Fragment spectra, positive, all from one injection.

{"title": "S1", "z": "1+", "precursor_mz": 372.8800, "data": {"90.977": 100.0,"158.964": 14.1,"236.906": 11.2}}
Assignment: Reads as inorganic or metal-containing ion. Confidence 0.80. Observed at 6.4 min.

{"title": "S2", "z": "1+", "precursor_mz": 444.3083, "data": {"55.055": [17.2, "C4H7+"],"57.070": [41.7, "C4H9+"],"83.086": [25.9, "C6H11+"],"89.060": [4.2, "C4H9O2+"],"90.977": 22.5,"98.984": [12.4, "H4O4P+"],"101.096": [40.7, "C6H13O+"],"143.011": [9.5, "C2H8O5P+"],"158.964": 6.0,"199.073": [100.0, "C6H16O5P+"],"299.161": [83.5, "C12H28O6P+"],"399.251": [40.6, "C18H40O7P+ (C2H7N lost)"],"400.252": 3.8}}
Assignment: C20H47NO7P+; most likely C20H43O7P as [M+NH4]+. No structure assigned. Confidence 0.88. Observed at 6.4 min.

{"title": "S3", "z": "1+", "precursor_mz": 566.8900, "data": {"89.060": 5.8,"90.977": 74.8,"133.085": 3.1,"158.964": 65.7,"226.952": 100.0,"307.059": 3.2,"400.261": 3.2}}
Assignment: Reads as inorganic or metal-containing ion. Confidence 0.80. Observed at 6.5 min.

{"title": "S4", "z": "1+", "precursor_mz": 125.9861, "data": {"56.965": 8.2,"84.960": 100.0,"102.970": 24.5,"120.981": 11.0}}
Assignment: Reads as calcium adduct ion (CaC3H4NO2+). Confidence 0.65. Observed at 6.5 min.

{"title": "S5", "z": "1+", "precursor_mz": 171.1492, "data": {"55.055": 3.7,"62.982": 3.7,"72.045": [64.1, "C3H6NO+ (C6H13N lost)"],"83.086": [13.7, "C6H11+ (C3H8N2O lost)"],"88.953": 97.4,"89.071": [90.3, "C3H9N2O+ (C6H10 lost)"],"100.112": [11.8, "C6H14N+ (C3H5NO lost)"],"106.963": 21.9,"124.974": 11.7,"130.061": 11.3,"130.967": 4.7,"147.990": 3.3,"148.977": 16.7,"171.149": [100.0, "C9H19N2O+ (precursor)"]}}
Assignment: C9H19N2O+; most likely C9H18N2O as [M+H]+. No structure assigned. Confidence 0.88. Observed at 6.2 min.
Ranked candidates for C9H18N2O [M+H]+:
- 3-Cyclohexyl-1,1-dimethylurea, CN(C)C(=O)NC1CCCCC1 (32%)
- 1-Cyclohexyl-3-ethylurea, CCNC(=O)NC1CCCCC1 (4%)
- none of these (64%)

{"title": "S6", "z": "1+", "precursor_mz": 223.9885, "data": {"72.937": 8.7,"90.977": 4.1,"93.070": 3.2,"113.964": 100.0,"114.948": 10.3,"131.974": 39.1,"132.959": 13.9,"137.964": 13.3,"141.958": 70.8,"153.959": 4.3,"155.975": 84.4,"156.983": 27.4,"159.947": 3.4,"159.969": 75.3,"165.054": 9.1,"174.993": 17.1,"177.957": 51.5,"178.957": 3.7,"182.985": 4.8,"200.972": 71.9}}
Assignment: Reads as inorganic or metal-containing ion. Confidence 0.80. Observed at 6.5 min.

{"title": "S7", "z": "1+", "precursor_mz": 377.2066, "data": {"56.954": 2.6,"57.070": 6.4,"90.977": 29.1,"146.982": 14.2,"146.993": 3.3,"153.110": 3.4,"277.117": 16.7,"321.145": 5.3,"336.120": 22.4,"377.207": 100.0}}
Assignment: The ion is C16H35NaO6P+. This scan alone may not settle the call. Observed at 6.3 min.

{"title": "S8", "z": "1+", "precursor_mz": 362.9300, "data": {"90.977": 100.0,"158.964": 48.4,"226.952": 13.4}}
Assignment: Reads as salt cluster ion (C2H9O10SNa6+). Confidence 0.97. Observed at 6.5 min.

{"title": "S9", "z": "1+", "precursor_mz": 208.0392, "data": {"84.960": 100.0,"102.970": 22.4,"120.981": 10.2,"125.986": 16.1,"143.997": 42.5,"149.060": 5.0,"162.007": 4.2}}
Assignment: Reads as calcium adduct ion (CaC7H10N3O2+). Confidence 0.80. Observed at 6.4 min.

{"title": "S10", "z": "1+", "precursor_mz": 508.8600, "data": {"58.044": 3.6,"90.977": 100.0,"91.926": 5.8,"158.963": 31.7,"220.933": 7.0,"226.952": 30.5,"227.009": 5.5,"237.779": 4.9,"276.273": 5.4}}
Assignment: Reads as inorganic or metal-containing ion. Confidence 0.80. Observed at 6.3 min.

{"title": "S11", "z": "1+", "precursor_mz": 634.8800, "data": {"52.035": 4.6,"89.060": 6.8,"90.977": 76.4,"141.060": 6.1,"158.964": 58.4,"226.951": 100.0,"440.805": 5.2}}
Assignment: Reads as inorganic or metal-containing ion. Confidence 0.80. Observed at 6.5 min.

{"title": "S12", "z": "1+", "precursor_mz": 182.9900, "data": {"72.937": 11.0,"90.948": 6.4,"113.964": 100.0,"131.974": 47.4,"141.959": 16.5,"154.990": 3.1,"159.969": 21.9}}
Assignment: Reads as inorganic or metal-containing ion. Confidence 0.80. Observed at 6.4 min.

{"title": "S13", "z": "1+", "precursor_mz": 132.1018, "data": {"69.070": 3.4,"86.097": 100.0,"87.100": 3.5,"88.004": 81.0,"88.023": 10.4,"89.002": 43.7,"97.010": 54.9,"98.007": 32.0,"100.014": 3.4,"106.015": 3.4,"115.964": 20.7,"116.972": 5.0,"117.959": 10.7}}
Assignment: [M+H]+ of C6H13NO2; a weak lead is Leucine, CC(C)CC(N)C(=O)O or something close to it. Much of the strong signal is not assigned to this ion. Observed at 6.5 min.

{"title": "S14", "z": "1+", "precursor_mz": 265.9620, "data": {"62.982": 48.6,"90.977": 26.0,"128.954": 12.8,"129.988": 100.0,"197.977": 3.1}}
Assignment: Reads as inorganic or metal-containing ion. Confidence 0.80. Observed at 6.4 min.

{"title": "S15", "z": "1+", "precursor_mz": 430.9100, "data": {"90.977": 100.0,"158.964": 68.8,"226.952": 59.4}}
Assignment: Reads as inorganic or metal-containing ion. Confidence 0.80. Observed at 6.4 min.

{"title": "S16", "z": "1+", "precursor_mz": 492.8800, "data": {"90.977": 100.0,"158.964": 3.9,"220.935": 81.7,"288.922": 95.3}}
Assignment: Reads as inorganic or metal-containing ion. Confidence 0.80. Observed at 6.5 min.

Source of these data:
MS platform: Q Exactive
Study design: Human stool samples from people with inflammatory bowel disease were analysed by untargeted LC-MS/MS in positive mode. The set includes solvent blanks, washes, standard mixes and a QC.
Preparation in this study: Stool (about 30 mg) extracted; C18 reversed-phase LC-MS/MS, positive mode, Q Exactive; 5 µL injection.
Run type: standard
Method: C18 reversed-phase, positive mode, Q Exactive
Material: standard mix
Project: SEED - Hyperbaric
Repository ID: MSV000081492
